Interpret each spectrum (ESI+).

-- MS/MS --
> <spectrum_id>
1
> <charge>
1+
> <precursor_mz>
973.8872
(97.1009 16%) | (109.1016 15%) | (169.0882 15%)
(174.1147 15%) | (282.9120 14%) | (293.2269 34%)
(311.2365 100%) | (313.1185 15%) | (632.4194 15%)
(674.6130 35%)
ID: Tentative composition C61H117N2O6+. Another ion of the same compound would help confirm this. Retention time: 72.6 min.
Peak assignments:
- 97.1009 C7H13+
- 109.1016 C8H13+
- 169.0882 C12H11N+•
- 174.1147 C11H14N2+•
- 293.2269 C22H29+
- 311.2365 C22H31O+

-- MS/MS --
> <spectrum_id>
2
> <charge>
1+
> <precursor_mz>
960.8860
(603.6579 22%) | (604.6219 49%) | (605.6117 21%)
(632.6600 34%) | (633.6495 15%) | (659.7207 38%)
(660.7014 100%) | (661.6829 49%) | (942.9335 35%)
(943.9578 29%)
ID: Tentative composition C61H116NO6+. The selected precursor is its M+2 isotope peak. Retention time: 72.5 min.

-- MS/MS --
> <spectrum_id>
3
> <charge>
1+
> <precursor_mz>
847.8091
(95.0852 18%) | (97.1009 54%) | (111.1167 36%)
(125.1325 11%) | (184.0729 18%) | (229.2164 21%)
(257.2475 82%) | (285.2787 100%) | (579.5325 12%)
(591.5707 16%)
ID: Tentative composition C55H107O5+. Retention time: 73.0 min.
Peak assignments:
- 95.0852 C7H11+
- 97.1009 C7H13+
- 111.1167 C8H15+
- 125.1325 C9H17+
- 184.0729 C9H12O4+•
- 229.2164 C14H29O2+
- 257.2475 C16H33O2+
- 285.2787 C18H37O2+
- 579.5325 C37H71O4+
- 591.5707 C39H75O3+

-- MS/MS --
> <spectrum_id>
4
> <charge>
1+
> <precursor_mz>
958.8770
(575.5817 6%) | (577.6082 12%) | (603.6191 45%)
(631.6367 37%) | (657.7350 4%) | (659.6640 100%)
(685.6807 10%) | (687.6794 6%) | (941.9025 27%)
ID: Tentative composition C61H116NO6+. A better scan would help confirm this. Retention time: 72.5 min.

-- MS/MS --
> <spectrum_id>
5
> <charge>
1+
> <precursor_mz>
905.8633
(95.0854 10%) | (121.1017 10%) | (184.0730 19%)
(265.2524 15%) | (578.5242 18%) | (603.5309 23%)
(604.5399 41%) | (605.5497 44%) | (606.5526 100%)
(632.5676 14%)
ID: Tentative composition C57H113N2O5+. Another ion of the same compound would help confirm this. Retention time: 73.0 min.
Peak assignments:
- 95.0854 C7H11+
- 121.1017 C9H13+
- 184.0730 C9H12O4+•
- 265.2524 C18H33O+
- 604.5399 C39H72O4+•
- 605.5497 C39H73O4+

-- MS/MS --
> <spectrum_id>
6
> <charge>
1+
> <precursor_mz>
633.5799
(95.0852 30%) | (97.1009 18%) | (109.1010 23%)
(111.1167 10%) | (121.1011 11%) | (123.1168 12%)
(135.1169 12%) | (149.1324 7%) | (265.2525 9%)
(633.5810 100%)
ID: Tentative composition C41H77O4+. Retention time: 72.7 min.
Peak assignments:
- 95.0852 C7H11+
- 97.1009 C7H13+
- 109.1010 C8H13+
- 111.1167 C8H15+
- 121.1011 C9H13+
- 123.1168 C9H15+
- 135.1169 C10H15+
- 149.1324 C11H17+
- 265.2525 C18H33O+
- 633.5810 C41H77O4+ precursor

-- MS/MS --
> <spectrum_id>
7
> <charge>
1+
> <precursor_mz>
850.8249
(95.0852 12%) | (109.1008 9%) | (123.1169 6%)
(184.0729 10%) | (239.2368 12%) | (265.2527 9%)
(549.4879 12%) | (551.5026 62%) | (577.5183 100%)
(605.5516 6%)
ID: Tentative composition C54H108NO5+. A better scan would help confirm this. Some main peaks are unassigned, so the spectrum may be mixed. Retention time: 72.6 min.

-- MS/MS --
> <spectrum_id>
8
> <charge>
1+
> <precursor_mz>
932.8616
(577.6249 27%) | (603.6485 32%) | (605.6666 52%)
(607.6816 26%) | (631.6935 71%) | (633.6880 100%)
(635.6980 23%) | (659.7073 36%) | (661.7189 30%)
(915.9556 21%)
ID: Tentative composition C59H114NO6+. Retention time: 72.8 min.

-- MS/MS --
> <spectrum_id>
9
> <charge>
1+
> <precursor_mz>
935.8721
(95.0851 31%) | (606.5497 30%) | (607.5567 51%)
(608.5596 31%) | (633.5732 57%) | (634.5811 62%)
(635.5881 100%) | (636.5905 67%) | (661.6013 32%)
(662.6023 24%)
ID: Low-mass fragments fit 95.0851 C7H11+. Retention time: 72.6 min.

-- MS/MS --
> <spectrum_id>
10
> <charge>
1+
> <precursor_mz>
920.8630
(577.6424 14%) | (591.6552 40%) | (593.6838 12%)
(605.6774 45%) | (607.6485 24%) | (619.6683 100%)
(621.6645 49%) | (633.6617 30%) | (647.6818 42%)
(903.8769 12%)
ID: Tentative composition C58H114NO6+. Retention time: 72.8 min.

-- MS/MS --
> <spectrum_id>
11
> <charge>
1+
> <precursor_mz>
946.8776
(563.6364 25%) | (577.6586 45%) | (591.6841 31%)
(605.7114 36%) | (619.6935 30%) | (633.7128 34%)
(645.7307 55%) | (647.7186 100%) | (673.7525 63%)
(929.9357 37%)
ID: Tentative composition C60H116NO6+. A better scan would help confirm this. Retention time: 72.8 min.

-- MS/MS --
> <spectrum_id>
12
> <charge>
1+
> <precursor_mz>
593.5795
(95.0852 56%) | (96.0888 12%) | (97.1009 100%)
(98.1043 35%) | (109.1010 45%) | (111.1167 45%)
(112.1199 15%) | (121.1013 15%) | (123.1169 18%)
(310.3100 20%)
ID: Low-mass fragments fit 123.1169 C9H15+, 121.1013 C9H13+, 111.1167 C8H15+, 109.1010 C8H13+, 97.1009 C7H13+, 95.0852 C7H11+. Retention time: 72.9 min.

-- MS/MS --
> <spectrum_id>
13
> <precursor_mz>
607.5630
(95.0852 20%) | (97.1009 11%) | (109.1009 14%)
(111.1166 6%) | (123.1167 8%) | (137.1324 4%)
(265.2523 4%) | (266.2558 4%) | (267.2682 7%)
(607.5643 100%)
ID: Tentative composition C39H75O4+. A better scan would help confirm this. Retention time: 72.6 min.
Peak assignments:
- 95.0852 C7H11+
- 97.1009 C7H13+
- 109.1009 C8H13+
- 111.1166 C8H15+
- 123.1167 C9H15+
- 137.1324 C10H17+
- 265.2523 C18H33O+
- 267.2682 C18H35O+
- 607.5643 C39H75O4+ precursor

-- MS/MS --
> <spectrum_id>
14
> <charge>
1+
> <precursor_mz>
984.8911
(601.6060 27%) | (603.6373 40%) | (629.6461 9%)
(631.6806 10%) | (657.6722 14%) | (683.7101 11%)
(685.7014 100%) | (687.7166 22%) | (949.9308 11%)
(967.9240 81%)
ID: Tentative composition C63H118NO6+. A better scan would help confirm this. Retention time: 72.6 min.

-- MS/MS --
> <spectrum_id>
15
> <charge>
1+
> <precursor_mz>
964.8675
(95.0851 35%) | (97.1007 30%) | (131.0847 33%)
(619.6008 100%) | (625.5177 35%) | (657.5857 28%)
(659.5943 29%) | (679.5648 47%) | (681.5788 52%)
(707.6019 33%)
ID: Tentative composition C63H114NO5+. A better scan would help confirm this. Retention time: 72.7 min.
Peak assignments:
- 95.0851 C7H11+
- 97.1007 C7H13+
- 131.0847 C10H11+
- 619.6008 C41H79O3+
- 625.5177 C41H69O4+
- 659.5943 C43H79O4+
- 679.5648 C45H75O4+
- 681.5788 C45H77O4+

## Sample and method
Organism or sample type: Homo sapiens
Acquired on: LTQ Orbitrap Velos
Preparation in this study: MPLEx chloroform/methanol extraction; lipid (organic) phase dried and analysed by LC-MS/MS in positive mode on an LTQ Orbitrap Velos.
Time: 12 hours
Material: Calu-3 2B4 cells
Treatment: MERS-CoV expressing RFP infection
Method: lipidomics, positive mode
Project: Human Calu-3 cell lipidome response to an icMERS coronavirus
